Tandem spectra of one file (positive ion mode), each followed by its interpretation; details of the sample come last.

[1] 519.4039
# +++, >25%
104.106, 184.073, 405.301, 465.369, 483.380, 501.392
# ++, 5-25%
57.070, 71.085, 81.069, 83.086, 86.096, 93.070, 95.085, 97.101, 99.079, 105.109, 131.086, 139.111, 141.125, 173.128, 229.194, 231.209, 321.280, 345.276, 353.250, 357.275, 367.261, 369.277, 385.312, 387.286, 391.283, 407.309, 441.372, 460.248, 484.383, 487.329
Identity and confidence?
Precursor loses H2O to 501.392. Fragments with one fitting formula: 173.128 C8H17N2O2+, 139.111 C9H15O+, 131.086 C10H11+, 97.101 C7H13+, 95.085 C7H11+, 93.070 C7H9+, 86.096 C5H12N+, 83.086 C6H11+, 81.069 C6H9+, 71.085 C5H11+, 57.070 C4H9+.

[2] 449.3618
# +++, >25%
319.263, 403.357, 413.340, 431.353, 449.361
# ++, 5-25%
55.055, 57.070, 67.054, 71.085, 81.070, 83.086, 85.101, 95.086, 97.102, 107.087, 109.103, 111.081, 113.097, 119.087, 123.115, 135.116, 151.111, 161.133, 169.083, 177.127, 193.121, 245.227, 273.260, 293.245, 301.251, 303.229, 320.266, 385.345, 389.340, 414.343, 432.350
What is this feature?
Composition C28H49O4+; not identified further. Estimated probability 0.98.
Fragment ions: 55.055 C4H7+; 57.070 C4H9+; 67.054 C5H7+; 71.085 C5H11+; 81.070 C6H9+; 83.086 C6H11+; 85.101 C6H13+; 95.086 C7H11+; 111.081 C7H11O+; 113.097 C7H13O+; 135.116 C10H15+; 151.111 C10H15O+; 161.133 C12H17+; 177.127 C12H17O+; 301.251 C21H33O+; 319.263 C21H35O2+; 385.345 C27H45O+; 389.340 C26H45O2+; 403.357 C27H47O2+; 413.340 C28H45O2+; 449.361 precursor
Chance of each structure for C28H48O4 [M+H]+: Typhasterol, CC(C)C(C)C(O)C(O)C(C)C1CCC2C3CC(=O)C4CC(O)CCC4(C)C3CCC12C, p=34%; CC(CCC(C)C(C)(C)O)C1CCC2C3CC(=O)C4(O)CC(O)CCC4(C)C3CCC12C, p=9%; CC(C)C(C)C(O)C(O)C(C)C1CCC2C3CC(=O)C4CCC(O)CC4(C)C3CCC12C, p=6%; something else, p=51%

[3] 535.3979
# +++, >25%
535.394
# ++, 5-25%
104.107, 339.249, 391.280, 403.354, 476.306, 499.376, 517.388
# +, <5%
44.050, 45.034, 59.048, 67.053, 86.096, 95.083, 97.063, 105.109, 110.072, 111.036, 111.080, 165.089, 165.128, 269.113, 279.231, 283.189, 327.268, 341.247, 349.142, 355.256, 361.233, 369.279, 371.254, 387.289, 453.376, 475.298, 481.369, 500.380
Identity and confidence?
Precursor loses 2 H2O to 499.376, C5H8O4 to 403.354. Fragments with one fitting formula: 104.107 C5H14NO+, 86.096 C5H12N+, 45.034 C2H5O+, 44.050 C2H6N+.

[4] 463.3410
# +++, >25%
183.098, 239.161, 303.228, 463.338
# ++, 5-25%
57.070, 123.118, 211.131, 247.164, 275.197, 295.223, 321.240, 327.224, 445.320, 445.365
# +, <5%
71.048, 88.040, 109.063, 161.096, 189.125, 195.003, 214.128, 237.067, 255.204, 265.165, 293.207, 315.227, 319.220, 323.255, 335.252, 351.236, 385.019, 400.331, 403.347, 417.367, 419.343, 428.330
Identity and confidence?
Fragments with one fitting formula: 88.040 C3H6NO2+, 57.070 C4H9+.

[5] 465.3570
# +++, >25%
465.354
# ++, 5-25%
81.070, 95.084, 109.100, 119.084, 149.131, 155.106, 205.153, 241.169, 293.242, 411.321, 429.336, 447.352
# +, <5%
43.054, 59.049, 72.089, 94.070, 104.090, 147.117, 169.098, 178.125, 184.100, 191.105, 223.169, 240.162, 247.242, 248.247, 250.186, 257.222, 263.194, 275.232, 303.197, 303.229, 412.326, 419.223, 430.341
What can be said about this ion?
Composition C28H49O5+; not identified further.

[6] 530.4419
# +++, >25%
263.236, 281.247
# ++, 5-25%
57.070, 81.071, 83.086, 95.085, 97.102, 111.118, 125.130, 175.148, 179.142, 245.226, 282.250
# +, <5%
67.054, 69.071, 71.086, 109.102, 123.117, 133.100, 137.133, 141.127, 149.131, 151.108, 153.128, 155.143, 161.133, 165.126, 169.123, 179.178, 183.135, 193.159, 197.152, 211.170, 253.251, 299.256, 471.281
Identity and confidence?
Tentative composition C30H60NO6+. Estimated probability 0.58.
Fragment ions: 57.070 C4H9+; 83.086 C6H11+; 95.085 C7H11+; 97.102 C7H13+; 137.133 C10H17+; 155.143 C10H19O+; 165.126 C11H17O+; 175.148 C13H19+; 179.142 C12H19O+; 211.170 C13H23O2+; 245.226 C18H29+; 263.236 C18H31O+; 281.247 C18H33O2+
Chance of each structure for C30H56O6 [M+NH4]+: 9,10-di(hexanoyloxy)octadecanoic acid, CCCCCCCCC(OC(=O)CCCCC)C(CCCCCCCC(=O)O)OC(=O)CCCCC, p=14%; something else, p=86%

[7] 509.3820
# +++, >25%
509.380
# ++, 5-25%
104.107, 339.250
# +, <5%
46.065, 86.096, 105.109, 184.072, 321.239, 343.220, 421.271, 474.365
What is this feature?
Fragments with one fitting formula: 104.107 C5H14NO+, 86.096 C5H12N+.

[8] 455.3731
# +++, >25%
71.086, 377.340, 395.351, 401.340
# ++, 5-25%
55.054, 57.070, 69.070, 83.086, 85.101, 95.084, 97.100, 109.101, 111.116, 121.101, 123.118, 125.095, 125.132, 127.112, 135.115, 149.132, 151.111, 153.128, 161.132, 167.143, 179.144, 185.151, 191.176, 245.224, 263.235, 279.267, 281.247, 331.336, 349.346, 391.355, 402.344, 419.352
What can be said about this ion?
C27H51O5+; most likely C27H50O5 as [M+H]+. No structure assigned. Estimated probability 0.70.
Fragment ions: 55.054 C4H7+; 57.070 C4H9+; 69.070 C5H9+; 71.086 C5H11+; 83.086 C6H11+; 85.101 C6H13+; 97.100 C7H13+; 109.101 C8H13+; 121.101 C9H13+; 125.095 C8H13O+; 125.132 C9H17+; 127.112 C8H15O+; 149.132 C11H17+; 151.111 C10H15O+; 161.132 C12H17+; 167.143 C11H19O+; 279.267 C19H35O+; 281.247 C18H33O2+; 331.336 C24H43+; 349.346 C24H45O+; 377.340 C25H45O2+; 391.355 C26H47O2+; 395.351 C25H47O3+; 401.340 C27H45O2+; 419.352 C27H47O3+

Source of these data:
Organism or sample type: Homo sapiens
Acquired on: 6545 Q-TOF LC/MS
Dataset: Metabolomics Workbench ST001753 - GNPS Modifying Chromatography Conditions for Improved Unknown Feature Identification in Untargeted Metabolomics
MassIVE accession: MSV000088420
